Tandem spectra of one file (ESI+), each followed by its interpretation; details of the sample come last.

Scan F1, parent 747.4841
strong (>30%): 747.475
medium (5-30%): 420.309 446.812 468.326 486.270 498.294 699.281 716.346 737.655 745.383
Tentative composition C40H64N6NaO6+. Another ion of the same compound would help confirm this. Retention time: 4.4 min.

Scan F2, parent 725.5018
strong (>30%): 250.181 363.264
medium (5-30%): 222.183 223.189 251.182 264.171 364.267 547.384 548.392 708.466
Tentative composition C40H65N6O6+. A better scan would help confirm this. Retention time: 4.4 min.
Peak assignments: 250.181: C15H24NO2+; 264.171: C14H22N3O2+; 708.466: C40H62N5O6+ (loss of NH3)
Possible structures for C40H64N6O6 [M+H]+ (probability): Almiramide B, C#CCCCCC(C)C(=O)N(C)C(C(=O)N(C)C(C(=O)NC(C(=O)N(C)C(C)C(=O)N(C)C(Cc1ccccc1)C(N)=O)C(C)C)C(C)C)C(C)C 24%; other 76%

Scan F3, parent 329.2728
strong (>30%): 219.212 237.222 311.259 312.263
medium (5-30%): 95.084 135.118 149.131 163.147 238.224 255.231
Probably MG 16:1, C19H36O4, as [M+H]+. Retention time: 4.9 min.
Peak assignments: 95.084: C7H11+; 135.118: C10H15+ (loss of C9H22O4); 149.131: C11H17+ (loss of C8H20O4); 163.147: C12H19+ (loss of C7H18O4); 219.212: C16H27+ (loss of C3H10O4); 237.222: C16H29O+ (loss of C3H8O3); 255.231: C16H31O2+ (loss of C3H6O2); 311.259: C19H35O3+ (loss of H2O)

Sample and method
Organism or sample type: Cyanobacteria
Mass spectrometer: maXis
Preparation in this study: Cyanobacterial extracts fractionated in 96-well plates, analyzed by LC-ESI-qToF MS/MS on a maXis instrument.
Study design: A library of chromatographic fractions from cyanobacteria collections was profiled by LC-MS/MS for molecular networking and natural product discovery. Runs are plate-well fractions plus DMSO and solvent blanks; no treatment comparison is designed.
This injection: method: LC-ESI-qToF MS/MS, maXis
Project: Cyanobacteria
MassIVE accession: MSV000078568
